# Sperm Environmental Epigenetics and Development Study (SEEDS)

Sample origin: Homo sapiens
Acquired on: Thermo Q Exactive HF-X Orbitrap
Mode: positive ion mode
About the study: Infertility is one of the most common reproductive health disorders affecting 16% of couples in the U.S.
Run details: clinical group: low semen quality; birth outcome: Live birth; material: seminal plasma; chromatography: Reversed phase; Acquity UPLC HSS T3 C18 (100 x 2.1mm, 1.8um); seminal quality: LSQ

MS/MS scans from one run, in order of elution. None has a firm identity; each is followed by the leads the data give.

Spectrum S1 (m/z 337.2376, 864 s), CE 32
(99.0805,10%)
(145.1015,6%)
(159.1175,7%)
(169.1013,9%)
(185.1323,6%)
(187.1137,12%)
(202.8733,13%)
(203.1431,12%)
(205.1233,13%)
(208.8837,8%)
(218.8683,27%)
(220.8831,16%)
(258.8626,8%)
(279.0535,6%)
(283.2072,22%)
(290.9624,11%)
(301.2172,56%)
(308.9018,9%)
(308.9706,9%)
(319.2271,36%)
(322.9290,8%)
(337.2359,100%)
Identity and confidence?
Likely formula C20H32O4 ([M+H]+, ion C20H33O4+). The spectrum may be mixed.
Peaks:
337.2359: C20H33O4+ (precursor)
319.2271: C20H31O3+ (loss of H2O)
301.2172: C20H29O2+ (loss of 2 H2O)
205.1233: C13H17O2+
203.1431: C14H19O+
185.1323: C14H17+
169.1013: C13H13+
159.1175: C12H15+
145.1015: C11H13+
99.0805: C6H11O+
Structure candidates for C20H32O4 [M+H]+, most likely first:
Prostaglandin A1, CCCCCC(O)C=CC1C=CC(=O)C1CCCCCCC(=O)O 15%
Bicyclo Prostaglandin E1, CCCCC1C(=O)CCC2C(CCCCCCC(=O)O)C(=O)CC12 15%
not listed 70%

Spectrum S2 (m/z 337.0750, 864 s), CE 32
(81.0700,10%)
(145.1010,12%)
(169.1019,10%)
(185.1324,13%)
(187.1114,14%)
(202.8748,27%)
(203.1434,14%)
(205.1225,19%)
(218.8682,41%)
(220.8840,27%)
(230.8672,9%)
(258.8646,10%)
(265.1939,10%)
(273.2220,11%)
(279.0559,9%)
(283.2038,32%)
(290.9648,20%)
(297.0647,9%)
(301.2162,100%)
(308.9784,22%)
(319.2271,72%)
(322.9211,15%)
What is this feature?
By mass alone: 169.1019 C13H13+, 145.1010 C11H13+, 81.0700 C6H9+. The spectrum may be mixed.

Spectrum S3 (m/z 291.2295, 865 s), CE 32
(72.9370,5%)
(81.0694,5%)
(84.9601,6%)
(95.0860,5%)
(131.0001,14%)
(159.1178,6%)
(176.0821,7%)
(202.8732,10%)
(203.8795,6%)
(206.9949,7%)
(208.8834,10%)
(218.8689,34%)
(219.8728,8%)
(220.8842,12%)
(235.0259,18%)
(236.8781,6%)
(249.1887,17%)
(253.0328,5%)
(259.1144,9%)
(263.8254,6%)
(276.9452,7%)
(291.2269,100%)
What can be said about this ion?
By mass alone: 95.0860 C7H11+, 81.0694 C6H9+. The spectrum may be mixed.

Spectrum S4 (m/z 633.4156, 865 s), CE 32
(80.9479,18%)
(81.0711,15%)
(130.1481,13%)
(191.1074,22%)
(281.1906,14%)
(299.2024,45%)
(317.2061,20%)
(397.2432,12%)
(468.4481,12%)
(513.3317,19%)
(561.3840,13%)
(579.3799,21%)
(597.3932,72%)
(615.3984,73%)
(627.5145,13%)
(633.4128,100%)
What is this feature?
Ion formula probably C40H57O6+.

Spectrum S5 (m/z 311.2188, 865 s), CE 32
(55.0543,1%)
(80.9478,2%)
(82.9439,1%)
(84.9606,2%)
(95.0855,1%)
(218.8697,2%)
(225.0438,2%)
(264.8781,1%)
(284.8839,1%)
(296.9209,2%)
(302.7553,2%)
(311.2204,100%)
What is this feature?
Ion formula probably C16H32NaO4+. A better scan would help confirm this.

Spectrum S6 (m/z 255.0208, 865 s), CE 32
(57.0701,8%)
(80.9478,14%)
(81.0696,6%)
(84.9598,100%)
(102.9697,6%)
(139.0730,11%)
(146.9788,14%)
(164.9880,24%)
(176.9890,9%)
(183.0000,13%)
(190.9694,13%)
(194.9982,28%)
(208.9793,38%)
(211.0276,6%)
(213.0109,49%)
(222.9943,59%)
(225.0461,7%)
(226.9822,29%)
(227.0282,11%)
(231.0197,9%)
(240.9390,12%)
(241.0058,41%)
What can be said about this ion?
Likely calcium adduct ion: CaC6H15O6S+.

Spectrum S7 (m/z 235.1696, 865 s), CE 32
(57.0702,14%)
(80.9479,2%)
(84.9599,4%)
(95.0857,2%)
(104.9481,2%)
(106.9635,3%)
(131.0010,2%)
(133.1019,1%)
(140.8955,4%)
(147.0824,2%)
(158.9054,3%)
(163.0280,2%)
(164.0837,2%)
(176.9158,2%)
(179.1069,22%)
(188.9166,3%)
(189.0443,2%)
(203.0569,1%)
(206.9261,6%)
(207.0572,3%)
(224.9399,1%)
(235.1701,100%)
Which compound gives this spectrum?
Ion formula probably C15H23O2+. The spectrum may be mixed.
Peaks:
235.1701: C15H23O2+ (precursor)
179.1069: C11H15O2+ (loss of C4H8)
164.0837: C10H12O2+•
133.1019: C10H13+
95.0857: C7H11+
57.0702: C4H9+
Structure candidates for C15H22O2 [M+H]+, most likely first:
3,5-Ditert-butyl-4-hydroxybenzaldehyde, CC(C)(C)c1cc(C=O)cc(C(C)(C)C)c1O 16%
3,5-Di-tert-butylsalicylaldehyde, CC(C)(C)c1cc(C=O)c(O)c(C(C)(C)C)c1 5%
not listed 79%

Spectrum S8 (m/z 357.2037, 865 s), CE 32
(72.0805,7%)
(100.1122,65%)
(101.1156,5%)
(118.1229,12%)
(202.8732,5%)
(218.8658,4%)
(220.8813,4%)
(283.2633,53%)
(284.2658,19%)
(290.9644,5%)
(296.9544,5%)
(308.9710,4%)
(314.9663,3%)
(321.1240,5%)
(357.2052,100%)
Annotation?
Ion formula probably C20H30NaO4+. Another ion of the same compound would help confirm this.

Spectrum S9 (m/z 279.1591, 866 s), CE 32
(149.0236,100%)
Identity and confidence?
Tentatively Dibutyl phthalate, CCCCOC(=O)c1ccccc1C(=O)OCCCC or a related isomer (C16H22O4, [M+H]+).
Peaks:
149.0236: C8H5O3+
Structure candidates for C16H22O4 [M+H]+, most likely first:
Dibutyl phthalate, CCCCOC(=O)c1ccccc1C(=O)OCCCC 67%
Diisobutyl phthalate, CC(C)COC(=O)c1ccccc1C(=O)OCC(C)C 9%
not listed 24%

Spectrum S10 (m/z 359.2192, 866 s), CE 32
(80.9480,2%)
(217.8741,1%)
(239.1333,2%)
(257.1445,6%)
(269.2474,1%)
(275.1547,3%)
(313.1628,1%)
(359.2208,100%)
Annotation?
The ion is C20H32NaO4+. Another ion of the same compound would help confirm this.

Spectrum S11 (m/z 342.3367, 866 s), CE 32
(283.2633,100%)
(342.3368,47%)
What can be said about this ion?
Tentatively hexadecanoylcholine, CCCCCCCCCCCCCCCC(=O)OCC[N+](C)(C)C or a related isomer (C21H44NO2, [M]+).
Peaks:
342.3368: C21H44NO2+ (precursor)
283.2633: C18H35O2+ (loss of C3H9N)
Structure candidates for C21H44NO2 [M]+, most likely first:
hexadecanoylcholine, CCCCCCCCCCCCCCCC(=O)OCC[N+](C)(C)C 42%
not listed 58%

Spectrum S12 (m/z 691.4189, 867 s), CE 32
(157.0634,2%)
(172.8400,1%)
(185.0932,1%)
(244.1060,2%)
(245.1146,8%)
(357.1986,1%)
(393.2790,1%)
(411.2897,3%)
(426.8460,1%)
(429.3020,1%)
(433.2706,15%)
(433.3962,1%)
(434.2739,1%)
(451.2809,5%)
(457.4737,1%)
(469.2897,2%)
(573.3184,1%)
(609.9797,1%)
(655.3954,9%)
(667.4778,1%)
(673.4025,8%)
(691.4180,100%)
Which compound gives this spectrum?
Ion formula probably C40H60NaO8+. A better scan would help confirm this.
Peaks:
691.4180: C40H60NaO8+ (precursor)
573.3184: C34H46NaO6+
451.2809: C27H40NaO4+
433.2706: C27H38NaO3+
411.2897: C27H39O3+
393.2790: C27H37O2+
245.1146: C13H18NaO3+
185.0932: C11H14NaO+
157.0634: C9H10NaO+

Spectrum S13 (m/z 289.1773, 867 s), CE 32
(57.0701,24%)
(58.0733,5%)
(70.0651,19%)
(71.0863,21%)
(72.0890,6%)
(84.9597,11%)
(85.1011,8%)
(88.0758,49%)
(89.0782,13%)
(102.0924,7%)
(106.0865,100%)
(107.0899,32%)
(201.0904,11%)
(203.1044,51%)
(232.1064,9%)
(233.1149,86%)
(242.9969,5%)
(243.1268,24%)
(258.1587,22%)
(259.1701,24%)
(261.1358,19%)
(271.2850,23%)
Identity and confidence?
Losses from the precursor: C4H8 to 233.1149. By mass alone: 106.0865 C4H12NO2+, 88.0758 C4H10NO+, 85.1011 C6H13+, 70.0651 C4H8N+, 57.0701 C4H9+. Commonly read as 70.0651 (proline immonium), though other structures fit. The spectrum may be mixed.

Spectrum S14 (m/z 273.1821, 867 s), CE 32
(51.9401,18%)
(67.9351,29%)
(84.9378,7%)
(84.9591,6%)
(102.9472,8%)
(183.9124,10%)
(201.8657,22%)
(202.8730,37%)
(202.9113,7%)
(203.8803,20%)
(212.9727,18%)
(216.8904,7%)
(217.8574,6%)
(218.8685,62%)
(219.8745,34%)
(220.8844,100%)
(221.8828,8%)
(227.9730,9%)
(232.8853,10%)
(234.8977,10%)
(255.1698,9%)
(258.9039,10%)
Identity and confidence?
Likely inorganic or metal-containing ion.

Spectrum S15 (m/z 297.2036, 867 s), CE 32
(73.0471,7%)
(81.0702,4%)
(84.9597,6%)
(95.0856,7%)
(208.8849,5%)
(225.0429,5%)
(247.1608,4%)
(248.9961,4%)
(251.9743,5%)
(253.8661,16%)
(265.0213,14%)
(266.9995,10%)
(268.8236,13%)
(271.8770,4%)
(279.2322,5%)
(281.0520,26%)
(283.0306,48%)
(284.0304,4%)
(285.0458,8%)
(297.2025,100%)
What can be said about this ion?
Likely siloxane background ion. A better scan would help confirm this. The spectrum may be mixed.

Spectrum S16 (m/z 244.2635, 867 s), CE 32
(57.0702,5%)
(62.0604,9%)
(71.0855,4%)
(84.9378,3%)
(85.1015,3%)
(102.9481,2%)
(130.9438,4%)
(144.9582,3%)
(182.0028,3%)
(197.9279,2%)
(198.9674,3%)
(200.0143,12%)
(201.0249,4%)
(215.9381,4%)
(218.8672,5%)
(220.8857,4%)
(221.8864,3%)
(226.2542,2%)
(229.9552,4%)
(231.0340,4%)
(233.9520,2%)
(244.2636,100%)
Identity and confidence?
Likely formula C15H33NO ([M+H]+, ion C15H34NO+).

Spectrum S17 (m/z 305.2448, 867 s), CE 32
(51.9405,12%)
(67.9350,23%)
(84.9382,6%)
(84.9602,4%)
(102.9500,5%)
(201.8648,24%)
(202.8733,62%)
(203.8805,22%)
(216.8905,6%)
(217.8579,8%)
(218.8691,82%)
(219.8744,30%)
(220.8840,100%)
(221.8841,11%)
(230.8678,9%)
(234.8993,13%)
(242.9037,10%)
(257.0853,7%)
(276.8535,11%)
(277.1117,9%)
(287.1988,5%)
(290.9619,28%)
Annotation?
The ion is C18H34NaO2+. Another ion of the same compound would help confirm this. Much of the strong signal is not assigned to this ion. The spectrum may be mixed.

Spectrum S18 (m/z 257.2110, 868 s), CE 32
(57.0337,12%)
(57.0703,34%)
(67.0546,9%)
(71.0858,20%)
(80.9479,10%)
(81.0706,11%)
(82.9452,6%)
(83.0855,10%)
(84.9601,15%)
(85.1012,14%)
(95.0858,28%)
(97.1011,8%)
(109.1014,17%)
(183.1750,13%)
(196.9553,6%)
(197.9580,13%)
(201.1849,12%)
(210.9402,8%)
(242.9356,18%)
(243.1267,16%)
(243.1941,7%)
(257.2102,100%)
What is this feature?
Probably MG 12:0, C15H30O4, as [M+H-H2O]+. The spectrum may be mixed.
Peaks:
257.2102: C15H29O3+ (precursor)
201.1849: C12H25O2+ (loss of C3H4O)
183.1750: C12H23O+ (loss of C3H6O2)
109.1014: C8H13+
97.1011: C7H13+
95.0858: C7H11+
85.1012: C6H13+
83.0855: C6H11+
81.0706: C6H9+
71.0858: C5H11+
67.0546: C5H7+
57.0703: C4H9+
57.0337: C3H5O+

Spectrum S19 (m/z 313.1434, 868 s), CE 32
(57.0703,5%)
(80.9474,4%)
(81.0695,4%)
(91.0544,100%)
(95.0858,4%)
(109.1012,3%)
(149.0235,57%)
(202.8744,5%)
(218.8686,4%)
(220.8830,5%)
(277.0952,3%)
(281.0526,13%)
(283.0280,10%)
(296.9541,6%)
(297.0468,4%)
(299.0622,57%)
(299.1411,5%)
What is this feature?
By mass alone: 91.0544 C7H7+, 57.0703 C4H9+. Commonly read as 91.0544 (benzyl or tropylium), though other structures fit.

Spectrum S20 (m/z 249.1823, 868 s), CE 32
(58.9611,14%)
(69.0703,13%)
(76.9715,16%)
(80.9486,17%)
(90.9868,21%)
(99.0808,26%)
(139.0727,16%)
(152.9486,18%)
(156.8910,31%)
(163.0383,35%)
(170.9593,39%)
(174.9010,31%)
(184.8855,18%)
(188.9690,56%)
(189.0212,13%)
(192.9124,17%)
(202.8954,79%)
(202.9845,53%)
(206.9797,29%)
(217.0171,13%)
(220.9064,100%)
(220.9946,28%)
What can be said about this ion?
Likely inorganic or metal-containing ion. The spectrum may be mixed.

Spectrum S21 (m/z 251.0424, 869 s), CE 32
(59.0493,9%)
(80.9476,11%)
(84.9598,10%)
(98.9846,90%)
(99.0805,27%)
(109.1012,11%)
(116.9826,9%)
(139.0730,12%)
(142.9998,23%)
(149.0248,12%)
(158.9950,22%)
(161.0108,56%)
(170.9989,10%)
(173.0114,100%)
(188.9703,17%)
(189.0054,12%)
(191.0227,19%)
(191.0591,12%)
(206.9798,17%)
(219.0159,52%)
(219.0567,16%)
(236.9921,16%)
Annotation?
Likely metal adduct ion. The spectrum may be mixed.

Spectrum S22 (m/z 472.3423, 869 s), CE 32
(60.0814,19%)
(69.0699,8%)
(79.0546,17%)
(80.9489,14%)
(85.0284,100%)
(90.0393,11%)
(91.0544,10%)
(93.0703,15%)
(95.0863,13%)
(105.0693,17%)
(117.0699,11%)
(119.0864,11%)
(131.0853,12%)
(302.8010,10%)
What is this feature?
Formula candidates: C29H46NO4+ 0.81. Assuming C29H46NO4+: fragments: 131.0853 C10H11+, 119.0864 C9H11+, 117.0699 C9H9+, 105.0693 C8H9+, 95.0863 C7H11+, 93.0703 C7H9+, 91.0544 C7H7+, 85.0284 C4H5O2+, 79.0546 C6H7+, 69.0699 C5H9+, 60.0814 C3H10N+. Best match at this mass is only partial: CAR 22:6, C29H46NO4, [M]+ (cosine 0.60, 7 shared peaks). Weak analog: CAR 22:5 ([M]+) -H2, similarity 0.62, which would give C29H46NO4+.
